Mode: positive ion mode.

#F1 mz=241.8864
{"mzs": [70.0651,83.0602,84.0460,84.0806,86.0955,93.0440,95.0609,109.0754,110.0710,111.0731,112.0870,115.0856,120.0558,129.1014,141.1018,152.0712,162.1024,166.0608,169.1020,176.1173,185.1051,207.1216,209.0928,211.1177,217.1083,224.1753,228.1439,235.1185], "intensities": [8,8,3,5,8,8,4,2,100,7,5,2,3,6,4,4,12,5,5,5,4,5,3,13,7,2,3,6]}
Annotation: Unassigned. Retention 173 s.

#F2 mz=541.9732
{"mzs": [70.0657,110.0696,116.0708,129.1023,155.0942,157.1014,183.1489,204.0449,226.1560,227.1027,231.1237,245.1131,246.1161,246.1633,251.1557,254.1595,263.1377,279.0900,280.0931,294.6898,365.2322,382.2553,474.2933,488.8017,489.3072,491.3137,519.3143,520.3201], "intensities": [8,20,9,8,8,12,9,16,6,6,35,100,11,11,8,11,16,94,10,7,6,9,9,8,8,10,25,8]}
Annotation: Small ions: 157.1014 C12H13+, 129.1023 C6H13N2O+, 116.0708 C5H10NO2+, 70.0657 C4H8N+. Retention 177 s.

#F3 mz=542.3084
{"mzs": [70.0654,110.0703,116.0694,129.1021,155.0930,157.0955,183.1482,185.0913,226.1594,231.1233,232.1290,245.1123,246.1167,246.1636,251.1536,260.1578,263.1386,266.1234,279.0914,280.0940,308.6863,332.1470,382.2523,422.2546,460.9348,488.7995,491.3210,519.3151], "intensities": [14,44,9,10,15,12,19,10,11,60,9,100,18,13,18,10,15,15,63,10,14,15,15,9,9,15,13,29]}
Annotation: Small ions: 116.0694 C5H10NO2+, 70.0654 C4H8N+. Retention 178 s.

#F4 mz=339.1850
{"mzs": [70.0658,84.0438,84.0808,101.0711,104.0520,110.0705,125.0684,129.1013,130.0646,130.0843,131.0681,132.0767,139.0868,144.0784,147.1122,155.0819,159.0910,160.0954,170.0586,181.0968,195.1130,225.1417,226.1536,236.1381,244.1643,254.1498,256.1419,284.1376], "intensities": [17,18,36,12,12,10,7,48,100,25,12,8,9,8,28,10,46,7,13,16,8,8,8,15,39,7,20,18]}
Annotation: Small ions: 159.0910 C10H11N2+, 139.0868 C7H11N2O+, 130.0646 C9H8N+, 110.0705 C5H8N3+, 101.0711 C4H9N2O+, 84.0808 C5H10N+, 84.0438 C4H6NO+, 70.0658 C4H8N+. Possible markers: 159.0910 (tryptophan immonium), 130.0646 (indole methylene), 84.0808 (lysine or pipecolate immonium). Retention 183 s.

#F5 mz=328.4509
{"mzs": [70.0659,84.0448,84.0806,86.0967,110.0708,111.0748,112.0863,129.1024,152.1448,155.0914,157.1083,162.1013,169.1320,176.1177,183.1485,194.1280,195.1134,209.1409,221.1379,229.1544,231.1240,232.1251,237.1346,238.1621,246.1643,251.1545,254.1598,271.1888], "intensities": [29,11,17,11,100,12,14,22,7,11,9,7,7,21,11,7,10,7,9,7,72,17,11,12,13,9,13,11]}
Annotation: Small ions: 86.0967 C5H12N+, 84.0806 C5H10N+, 84.0448 C4H6NO+, 70.0659 C4H8N+. Possible markers: 84.0806 (lysine or pipecolate immonium), 70.0659 (proline immonium). Retention 185 s.

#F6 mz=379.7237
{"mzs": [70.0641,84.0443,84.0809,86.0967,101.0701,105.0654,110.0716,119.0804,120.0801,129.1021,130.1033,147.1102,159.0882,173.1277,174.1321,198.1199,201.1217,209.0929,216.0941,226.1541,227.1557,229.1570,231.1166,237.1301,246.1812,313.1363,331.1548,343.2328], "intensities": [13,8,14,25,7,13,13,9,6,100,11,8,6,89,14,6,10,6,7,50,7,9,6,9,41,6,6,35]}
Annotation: Small ions: 120.0801 C8H10N+, 119.0804 C4H11N2O2+, 101.0701 C4H9N2O+, 86.0967 C5H12N+, 84.0809 C5H10N+, 84.0443 C4H6NO+, 70.0641 C4H8N+. Possible markers: 86.0967 (leucine or isoleucine immonium). Retention 186 s.

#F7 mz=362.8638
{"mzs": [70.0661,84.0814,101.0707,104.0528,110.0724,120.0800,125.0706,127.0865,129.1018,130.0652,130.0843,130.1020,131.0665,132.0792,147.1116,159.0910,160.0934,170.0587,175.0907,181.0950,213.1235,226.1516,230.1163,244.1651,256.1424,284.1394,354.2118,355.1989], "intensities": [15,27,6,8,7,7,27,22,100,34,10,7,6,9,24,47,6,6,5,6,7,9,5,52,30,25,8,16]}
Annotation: Small ions: 159.0910 C10H11N2+, 147.1116 C6H15N2O2+, 130.0652 C9H8N+, 120.0800 C8H10N+, 101.0707 C4H9N2O+, 84.0814 C5H10N+. Possible markers: 159.0910 (tryptophan immonium), 130.0652 (indole methylene), 84.0814 (lysine or pipecolate immonium). Retention 186 s.

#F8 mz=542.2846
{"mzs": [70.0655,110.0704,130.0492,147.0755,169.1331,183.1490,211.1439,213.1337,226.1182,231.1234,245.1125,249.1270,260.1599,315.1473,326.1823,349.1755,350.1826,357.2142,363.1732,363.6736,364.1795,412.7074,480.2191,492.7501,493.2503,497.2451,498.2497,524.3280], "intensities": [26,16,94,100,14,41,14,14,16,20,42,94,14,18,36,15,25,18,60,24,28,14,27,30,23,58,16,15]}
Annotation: Small ions: 147.0755 C5H11N2O3+, 130.0492 C5H8NO3+, 110.0704 C5H8N3+, 70.0655 C4H8N+. Possible markers: 110.0704 (histidine immonium), 70.0655 (proline immonium). Retention 197 s.

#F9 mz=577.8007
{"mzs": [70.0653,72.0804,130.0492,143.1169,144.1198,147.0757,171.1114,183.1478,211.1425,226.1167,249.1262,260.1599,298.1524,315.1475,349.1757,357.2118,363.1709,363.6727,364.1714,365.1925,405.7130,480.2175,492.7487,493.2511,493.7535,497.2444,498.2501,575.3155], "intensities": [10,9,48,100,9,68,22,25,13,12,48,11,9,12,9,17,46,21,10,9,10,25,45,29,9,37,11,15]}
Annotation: Small ions: 147.0757 C5H11N2O3+, 130.0492 C5H8NO3+, 72.0804 C4H10N+, 70.0653 C4H8N+. Retention 202 s.

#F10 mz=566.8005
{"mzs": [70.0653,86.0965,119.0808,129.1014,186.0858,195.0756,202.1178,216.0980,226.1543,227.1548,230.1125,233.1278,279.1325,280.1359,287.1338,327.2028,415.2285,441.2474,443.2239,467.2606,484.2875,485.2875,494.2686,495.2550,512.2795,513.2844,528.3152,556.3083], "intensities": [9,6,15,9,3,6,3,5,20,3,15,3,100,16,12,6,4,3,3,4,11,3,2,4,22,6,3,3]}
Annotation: Small ions: 119.0808 C4H11N2O2+, 86.0965 C5H12N+, 70.0653 C4H8N+. Retention 204 s.

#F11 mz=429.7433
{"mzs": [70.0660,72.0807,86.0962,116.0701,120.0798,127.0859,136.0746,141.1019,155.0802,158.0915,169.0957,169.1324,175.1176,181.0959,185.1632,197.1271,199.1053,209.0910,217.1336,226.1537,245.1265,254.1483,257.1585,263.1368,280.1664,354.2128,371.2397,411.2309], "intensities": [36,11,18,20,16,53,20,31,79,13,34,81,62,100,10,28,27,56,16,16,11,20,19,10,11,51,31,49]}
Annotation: Small ions: 116.0701 C5H10NO2+, 86.0962 C5H12N+, 72.0807 C4H10N+, 70.0660 C4H8N+. Possible markers: 86.0962 (leucine or isoleucine immonium), 70.0660 (proline immonium). Retention 207 s.

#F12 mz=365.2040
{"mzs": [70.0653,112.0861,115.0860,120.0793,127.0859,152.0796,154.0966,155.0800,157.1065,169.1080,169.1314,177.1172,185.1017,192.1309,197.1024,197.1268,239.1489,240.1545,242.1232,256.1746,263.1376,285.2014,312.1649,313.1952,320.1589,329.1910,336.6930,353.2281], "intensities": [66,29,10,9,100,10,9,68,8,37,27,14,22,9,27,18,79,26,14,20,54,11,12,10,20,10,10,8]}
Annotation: Small ions: 115.0860 C5H11N2O+, 70.0653 C4H8N+. Possible markers: 70.0653 (proline immonium). Retention 208 s.

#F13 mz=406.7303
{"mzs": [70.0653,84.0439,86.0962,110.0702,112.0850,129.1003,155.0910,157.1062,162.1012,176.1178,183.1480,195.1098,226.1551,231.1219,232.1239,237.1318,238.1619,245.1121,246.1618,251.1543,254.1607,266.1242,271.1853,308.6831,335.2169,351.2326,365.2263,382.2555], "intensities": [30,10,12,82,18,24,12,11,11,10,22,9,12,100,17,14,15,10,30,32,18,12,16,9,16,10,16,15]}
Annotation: Small ions: 86.0962 C5H12N+, 84.0439 C4H6NO+, 70.0653 C4H8N+. Possible markers: 70.0653 (proline immonium). Retention 215 s.

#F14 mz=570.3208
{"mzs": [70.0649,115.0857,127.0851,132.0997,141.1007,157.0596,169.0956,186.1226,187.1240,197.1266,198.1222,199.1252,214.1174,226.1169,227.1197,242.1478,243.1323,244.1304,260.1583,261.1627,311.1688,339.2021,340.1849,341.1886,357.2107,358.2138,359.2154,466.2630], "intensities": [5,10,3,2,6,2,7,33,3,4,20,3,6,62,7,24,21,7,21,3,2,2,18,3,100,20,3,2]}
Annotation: Tentative composition C25H44N7O8+. This scan alone may not settle the call. Confidence 0.72. Retention 216 s.
Assigned peaks: m/z 70.0649 C4H8N+ | m/z 115.0857 C5H11N2O+ | m/z 186.1226 C8H16N3O2+ | m/z 198.1222 C9H16N3O2+ | m/z 214.1174 C9H16N3O3+ | m/z 226.1169 C10H16N3O3+ | m/z 243.1323 C11H19N2O4+ | m/z 244.1304 C11H14N7+ | m/z 340.1849 C16H26N3O5+
Candidates for C25H43N7O8 [M+H]+, with the chance of each: CC(C)CC(NC(=O)C(CCC(N)=O)NC(=O)C1CCCN1C(=O)C(NC(=O)C(N)CC(N)=O)C(C)C)C(=O)O (in silico) (0.07) | CCC(C)C(NC(=O)C(CCC(N)=O)NC(=O)C1CCCN1C(=O)C(NC(=O)C(N)CC(N)=O)C(C)C)C(=O)O (in silico) (0.05) | something else (0.88)

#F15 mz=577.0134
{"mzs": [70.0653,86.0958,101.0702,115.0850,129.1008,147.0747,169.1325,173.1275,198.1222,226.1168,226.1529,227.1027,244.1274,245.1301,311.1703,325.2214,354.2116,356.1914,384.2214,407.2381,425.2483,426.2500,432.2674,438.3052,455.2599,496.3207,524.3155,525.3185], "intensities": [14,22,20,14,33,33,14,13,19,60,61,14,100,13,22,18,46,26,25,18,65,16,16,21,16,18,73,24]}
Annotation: Small ions: 101.0702 C4H9N2O+, 86.0958 C5H12N+, 70.0653 C4H8N+. Possible markers: 86.0958 (leucine or isoleucine immonium). Retention 219 s.

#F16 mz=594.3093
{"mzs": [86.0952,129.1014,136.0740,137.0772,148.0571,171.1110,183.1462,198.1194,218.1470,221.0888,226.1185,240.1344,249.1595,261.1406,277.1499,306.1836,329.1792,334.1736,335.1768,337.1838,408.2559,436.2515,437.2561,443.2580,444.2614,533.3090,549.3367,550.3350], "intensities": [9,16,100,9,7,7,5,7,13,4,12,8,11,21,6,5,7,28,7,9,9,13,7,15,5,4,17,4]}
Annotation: Likely formula C28H43N5O9 ([M+H]+, ion C28H44N5O9+). Likely class: Polypeptides. This scan alone may not settle the call. Confidence 0.92. Retention 223 s.
Assigned peaks: m/z 86.0952 C5H12N+ | m/z 129.1014 C6H13N2O+ | m/z 136.0740 C6H8N4+• | m/z 226.1185 C10H16N3O3+ | m/z 240.1344 C11H18N3O3+ | m/z 249.1595 C14H21N2O2+ | m/z 277.1499 C10H21N4O5+ | m/z 306.1836 C21H24NO+ | m/z 408.2559 C19H38NO8+

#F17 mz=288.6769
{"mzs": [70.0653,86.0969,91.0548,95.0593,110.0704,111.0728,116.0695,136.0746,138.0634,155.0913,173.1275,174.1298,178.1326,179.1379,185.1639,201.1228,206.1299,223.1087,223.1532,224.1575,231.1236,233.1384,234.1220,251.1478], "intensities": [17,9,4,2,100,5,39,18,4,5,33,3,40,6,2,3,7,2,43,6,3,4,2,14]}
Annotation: Small ions: 86.0969 C5H12N+, 70.0653 C4H8N+. Possible markers: 70.0653 (proline immonium). Retention 224 s.

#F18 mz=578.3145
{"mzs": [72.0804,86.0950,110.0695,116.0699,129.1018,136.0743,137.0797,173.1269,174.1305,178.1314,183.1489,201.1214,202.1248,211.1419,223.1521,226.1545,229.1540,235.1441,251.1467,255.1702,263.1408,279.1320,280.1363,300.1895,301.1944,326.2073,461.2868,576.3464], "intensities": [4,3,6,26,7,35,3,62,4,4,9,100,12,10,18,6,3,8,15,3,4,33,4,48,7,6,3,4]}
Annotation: Likely formula C28H43N5O8 ([M+H]+, ion C28H44N5O8+). Likely class: Carboxylic acids and derivatives. Confidence 0.89. Retention 226 s.
Assigned peaks: m/z 116.0699 C5H10NO2+ | m/z 129.1018 C6H13N2O+ | m/z 183.1489 C10H19N2O+ | m/z 226.1545 C11H20N3O2+ | m/z 235.1441 C13H19N2O2+ | m/z 279.1320 C14H19N2O4+ | m/z 300.1895 C14H26N3O4+ | m/z 326.2073 C16H28N3O4+
Candidates for C28H43N5O8 [M+H]+, with the chance of each: CC(C)CC(NC(=O)C(N)CO)C(=O)NC(C(=O)NC(Cc1ccc(O)cc1)C(=O)N1CCCC1C(=O)O)C(C)C (in silico) (0.10) | something else (0.90)

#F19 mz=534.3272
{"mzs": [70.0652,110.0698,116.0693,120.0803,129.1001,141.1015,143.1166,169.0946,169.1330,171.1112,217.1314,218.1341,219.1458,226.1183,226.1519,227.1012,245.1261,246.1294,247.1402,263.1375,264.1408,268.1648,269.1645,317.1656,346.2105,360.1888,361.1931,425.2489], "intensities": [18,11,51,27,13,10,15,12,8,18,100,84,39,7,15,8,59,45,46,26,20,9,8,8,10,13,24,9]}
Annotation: Small ions: 120.0803 C8H10N+, 116.0693 C5H10NO2+, 70.0652 C4H8N+. Possible markers: 120.0803 (phenylalanine immonium), 70.0652 (proline immonium). Retention 226 s.

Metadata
Source given for the study: food metagenome
MS platform: maXis
Material: food and beverage
Extract: ethanol
Method: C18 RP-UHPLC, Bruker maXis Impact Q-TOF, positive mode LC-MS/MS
Study: Global Foodomics dataset 3500
MassIVE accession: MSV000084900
